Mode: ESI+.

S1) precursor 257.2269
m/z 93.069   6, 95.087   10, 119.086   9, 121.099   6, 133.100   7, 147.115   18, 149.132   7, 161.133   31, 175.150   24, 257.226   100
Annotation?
Composition C19H29+; not identified further. A better scan would help confirm this. RT 323 s.

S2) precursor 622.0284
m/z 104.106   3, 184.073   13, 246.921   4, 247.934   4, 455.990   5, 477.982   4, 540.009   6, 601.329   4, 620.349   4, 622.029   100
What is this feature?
No formula scored well. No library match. RT 296 s.

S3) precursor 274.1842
m/z 81.070   23 [C6H9+], 86.016   12, 93.070   18 [C7H9+], 95.086   27 [C7H11+], 160.928   11, 211.117   14, 213.170   13, 229.126   32 [C12H21O2S+ (C2H7N lost)], 257.157   100 [C14H25O2S+ (NH3 lost)], 258.160   36
Which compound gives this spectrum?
Ion formula probably C14H28NO2S+. A better scan would help confirm this. Estimated probability 0.80. RT 316 s.

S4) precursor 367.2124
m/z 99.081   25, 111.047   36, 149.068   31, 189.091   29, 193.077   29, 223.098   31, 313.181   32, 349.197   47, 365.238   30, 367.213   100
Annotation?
Ion formula probably C20H31O6+. A better scan would help confirm this. RT 296 s.

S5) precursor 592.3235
m/z 86.096   6 [C5H12N+], 104.108   29 [C5H14NO+], 124.999   16, 184.073   100 [C5H15NO4P+], 540.311   10, 556.309   6, 574.313   7 [C28H49NO9P+ (H2O lost)], 590.301   7, 590.343   5, 592.326   53 [precursor]
Best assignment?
Ion formula probably C28H51NO10P+. Estimated probability 0.58. RT 334 s.
Chance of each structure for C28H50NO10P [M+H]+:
2-(prostaglandin H2)-glycero-3-phosphocholine, CCCCCC(O)C=CC1C2CC(OO2)C1CC=CCCCC(=O)OC(CO)COP(=O)([O-])OCC[N+](C)(C)C, p=0.39
2-(prostaglandin E2)-glycero-3-phosphocholine, CCCCCC(O)C=CC1C(O)CC(=O)C1CC=CCCCC(=O)OC(CO)COP(=O)([O-])OCC[N+](C)(C)C, p=0.13
something else, p=0.48

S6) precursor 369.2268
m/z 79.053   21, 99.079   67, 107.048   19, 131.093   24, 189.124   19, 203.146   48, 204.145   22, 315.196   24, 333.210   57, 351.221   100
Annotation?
Ion formula probably C20H33O6+. RT 308 s.

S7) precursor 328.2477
m/z 83.085   6 [C6H11+], 85.029   38 [C4H5O2+], 125.135   3, 144.104   5, 149.134   5, 167.143   6 [C11H19O+], 195.079   3, 269.177   14, 313.118   3, 328.250   100 [precursor]
Annotation?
Ion formula probably C18H34NO4+. Estimated probability 0.78. RT 331 s.

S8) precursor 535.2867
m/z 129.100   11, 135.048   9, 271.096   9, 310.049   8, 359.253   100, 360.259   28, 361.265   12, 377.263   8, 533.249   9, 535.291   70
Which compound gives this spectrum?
Ion formula probably C27H44NaO9+. A better scan would help confirm this. RT 323 s.

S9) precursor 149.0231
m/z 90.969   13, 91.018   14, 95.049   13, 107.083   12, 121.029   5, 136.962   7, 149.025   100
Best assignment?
Ion formula probably C8H5O3+. RT 315 s.

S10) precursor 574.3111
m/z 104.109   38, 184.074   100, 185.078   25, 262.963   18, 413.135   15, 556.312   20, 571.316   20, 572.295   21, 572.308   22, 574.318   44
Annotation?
Ion formula probably C26H50NNaO9P+. This ion alone may not settle the call. RT 301 s.

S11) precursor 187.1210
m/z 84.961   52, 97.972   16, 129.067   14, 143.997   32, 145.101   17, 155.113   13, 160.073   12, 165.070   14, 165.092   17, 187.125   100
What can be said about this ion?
No formula scored well. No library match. RT 314 s.

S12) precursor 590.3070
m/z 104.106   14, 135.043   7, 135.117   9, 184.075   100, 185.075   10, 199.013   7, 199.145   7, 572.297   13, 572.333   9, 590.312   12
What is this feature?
Mass differences fit H2O to 572.297. Small ions: 135.117 C10H15+. No formula scored well. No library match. RT 303 s.

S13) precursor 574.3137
m/z 86.097   5 [C5H12N+], 104.108   27 [C5H14NO+], 124.998   12, 184.074   100 [C5H15NO4P+], 185.076   8, 540.318   9, 542.325   10, 558.316   16, 560.346   10, 574.312   23 [precursor]
Best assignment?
Composition C28H49NO9P+; not identified further. A better scan would help confirm this. Estimated probability 0.93. RT 331 s.
Chance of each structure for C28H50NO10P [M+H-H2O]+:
2-(prostaglandin E2)-glycero-3-phosphocholine, CCCCCC(O)C=CC1C(O)CC(=O)C1CC=CCCCC(=O)OC(CO)COP(=O)([O-])OCC[N+](C)(C)C, p=0.18
2-(prostaglandin H2)-glycero-3-phosphocholine, CCCCCC(O)C=CC1C2CC(OO2)C1CC=CCCCC(=O)OC(CO)COP(=O)([O-])OCC[N+](C)(C)C, p=0.17
something else, p=0.65

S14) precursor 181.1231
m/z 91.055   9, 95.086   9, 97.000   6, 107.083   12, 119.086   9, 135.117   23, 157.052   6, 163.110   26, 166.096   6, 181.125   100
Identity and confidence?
Mass differences fit CH2O2 to 135.117. Small ions: 135.117 C10H15+, 119.086 C9H11+, 95.086 C7H11+. No formula scored well. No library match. RT 306 s.

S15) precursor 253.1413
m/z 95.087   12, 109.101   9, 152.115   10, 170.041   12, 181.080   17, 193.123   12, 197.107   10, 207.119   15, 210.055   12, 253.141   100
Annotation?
Small ions: 109.101 C8H13+. No formula scored well. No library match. RT 313 s.

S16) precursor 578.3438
m/z 104.106   27 [C5H14NO+], 124.998   9, 184.074   100 [C5H15NO4P+], 540.310   12, 542.324   21 [C28H49NO7P+ (2 H2O lost)], 543.329   8, 558.320   35, 559.325   12, 560.337   29 [C28H51NO8P+ (H2O lost)], 576.330   21
Best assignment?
Likely the lipid PC 20:2;O (C28H52NO9P, [M+H]+). Estimated probability 0.75. RT 331 s.

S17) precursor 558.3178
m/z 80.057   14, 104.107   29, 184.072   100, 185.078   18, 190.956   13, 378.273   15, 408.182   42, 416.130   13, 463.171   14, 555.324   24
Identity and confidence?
Composition C28H49NO8P+; not identified further. A better scan would help confirm this. RT 319 s.

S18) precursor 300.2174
m/z 81.069   8 [C6H9+], 99.043   6 [C5H7O2+], 128.071   100 [C6H10NO2+], 142.085   46, 188.093   27 [C8H14NO4+], 195.103   6, 202.110   8, 223.135   6, 254.214   7, 300.217   95 [precursor]
What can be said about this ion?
Likely formula C16H29NO4 ([M+H]+, ion C16H30NO4+). Class: Carboxylic acids and derivatives. Estimated probability 0.78. RT 299 s.

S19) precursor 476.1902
m/z 141.068   9, 147.043   12 [C9H7O2+], 169.063   18, 197.060   14 [C13H9O2+], 215.071   20 [C13H11O3+], 300.093   6, 300.160   100 [C18H22NO3+], 301.161   18, 470.249   8, 476.188   10 [precursor]
Identity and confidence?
Ion formula probably C24H30NO9+. A better scan would help confirm this. Estimated probability 0.77. RT 309 s.

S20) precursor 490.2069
m/z 112.075   17, 141.072   10, 169.065   35 [C12H9O+], 197.058   10, 201.090   7, 229.085   58 [C14H13O3+], 230.087   7, 314.176   100 [C19H24NO3+], 315.178   33, 490.210   37 [precursor]
Identity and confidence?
Likely formula C25H31NO9 ([M+H]+, ion C25H32NO9+). Estimated probability 0.86. RT 291 s.
Chance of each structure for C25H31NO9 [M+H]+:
COc1cc(C=CC=CC=CC(=O)N2CCCCC2)ccc1OC1OC(C(=O)O)C(O)C(O)C1O (in silico), p=0.15
something else, p=0.85

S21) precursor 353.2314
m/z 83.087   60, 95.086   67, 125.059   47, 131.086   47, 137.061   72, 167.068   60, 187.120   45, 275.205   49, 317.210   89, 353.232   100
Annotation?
Ion formula probably C20H33O5+. A better scan would help confirm this. RT 316 s.

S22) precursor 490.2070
m/z 110.075   38, 141.071   15, 156.076   16, 167.095   16 [C9H13NO2+•], 169.064   20 [C12H9O+], 178.062   23 [C10H10O3+•], 189.171   15, 229.087   15 [C14H13O3+], 314.173   100 [C16H26O6+•], 315.172   19
Identity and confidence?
Ion formula probably C25H32NO9+. A better scan would help confirm this. Estimated probability 0.77. RT 319 s.

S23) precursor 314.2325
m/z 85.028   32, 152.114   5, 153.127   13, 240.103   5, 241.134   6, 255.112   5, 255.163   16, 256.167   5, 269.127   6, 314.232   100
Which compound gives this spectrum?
Ion formula probably C17H32NO4+. RT 296 s.

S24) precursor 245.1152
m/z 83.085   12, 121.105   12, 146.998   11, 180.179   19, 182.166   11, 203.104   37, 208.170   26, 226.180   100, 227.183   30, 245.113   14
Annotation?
Mass differences fit C2H2O to 203.104. No formula scored well. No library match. RT 307 s.

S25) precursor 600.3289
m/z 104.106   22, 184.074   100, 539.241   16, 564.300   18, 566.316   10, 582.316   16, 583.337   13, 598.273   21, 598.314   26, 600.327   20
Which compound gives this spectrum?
Ion formula probably C30H51NO9P+. RT 320 s.

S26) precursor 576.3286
m/z 86.097   8 [C5H12N+], 104.107   46 [C5H14NO+], 125.000   9 [C2H6O4P+], 184.073   100 [C5H15NO4P+], 408.179   15 [C17H31NO8P+], 540.310   68 [C28H47NO7P+ (2 H2O lost)], 541.313   28, 558.320   50 [C28H49NO8P+ (H2O lost)], 559.321   22, 574.309   7
Which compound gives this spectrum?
Likely the lipid LPC 20:4;O2 (C28H50NO9P, [M+H]+). Estimated probability 0.72. RT 321 s.

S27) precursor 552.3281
m/z 84.081   10 [C5H10N+], 86.098   15 [C5H12N+], 104.108   28 [C5H14NO+], 110.073   13, 125.002   10, 129.101   8, 157.135   12, 184.073   100 [C5H15NO4P+], 435.932   10, 552.331   77 [precursor]
What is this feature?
Composition C26H51NO9P+; not identified further. A better scan would help confirm this. Estimated probability 0.91. RT 321 s.

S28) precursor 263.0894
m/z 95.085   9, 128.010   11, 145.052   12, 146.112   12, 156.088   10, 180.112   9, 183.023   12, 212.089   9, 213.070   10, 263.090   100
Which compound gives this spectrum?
Ion formula probably C12H16NaO5+. A better scan would help confirm this. RT 312 s.

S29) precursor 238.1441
m/z 109.063   3, 121.093   3, 136.112   7 [C9H14N+], 148.075   3, 149.087   4, 150.128   5 [C10H16N+ (C3H4O3 lost)], 178.122   72 [C11H16NO+ (C2H4O2 lost)], 179.127   10, 229.043   3, 238.145   100 [precursor]
Annotation?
Likely formula C13H19NO3 ([M+H]+, ion C13H20NO3+). A better scan would help confirm this. Estimated probability 0.83. RT 337 s.

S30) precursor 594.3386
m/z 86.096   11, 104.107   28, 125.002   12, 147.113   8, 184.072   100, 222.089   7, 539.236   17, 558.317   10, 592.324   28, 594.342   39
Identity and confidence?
Composition C28H53NO10P+; not identified further. A better scan would help confirm this. RT 321 s.

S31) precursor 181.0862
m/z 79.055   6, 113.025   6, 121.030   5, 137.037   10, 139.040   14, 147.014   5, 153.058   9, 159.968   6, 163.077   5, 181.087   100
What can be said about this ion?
Composition C10H13O3+; not identified further. RT 313 s.

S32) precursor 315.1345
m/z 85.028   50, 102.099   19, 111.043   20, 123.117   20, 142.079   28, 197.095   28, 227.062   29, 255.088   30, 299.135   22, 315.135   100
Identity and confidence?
Ion formula probably C17H19N2O4+. A better scan would help confirm this. RT 318 s.

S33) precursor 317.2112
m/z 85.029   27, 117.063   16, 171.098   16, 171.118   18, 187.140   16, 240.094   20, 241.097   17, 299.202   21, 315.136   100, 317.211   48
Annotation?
Ion formula probably C20H29O3+. Some main peaks are unassigned, so the spectrum may be mixed. RT 317 s.

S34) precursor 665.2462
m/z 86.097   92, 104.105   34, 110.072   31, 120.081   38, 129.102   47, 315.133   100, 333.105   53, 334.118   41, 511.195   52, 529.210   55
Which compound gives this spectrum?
Small ions: 120.081 C8H10N+, 110.072 C5H8N3+, 86.097 C5H12N+. Often a marker: 120.081 (phenylalanine immonium), 110.072 (histidine immonium); isomers are possible. No formula scored well. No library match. RT 332 s.

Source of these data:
Organism: Homo sapiens
Mass spectrometer: maXis 4G
Preparation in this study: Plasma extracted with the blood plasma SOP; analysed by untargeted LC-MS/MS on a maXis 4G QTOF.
Clinical group: healthy
Material: blood plasma
Title: Nobel twin study blood plasma
Tags: blood, serum, twins, NAFLD, Cirrhosis
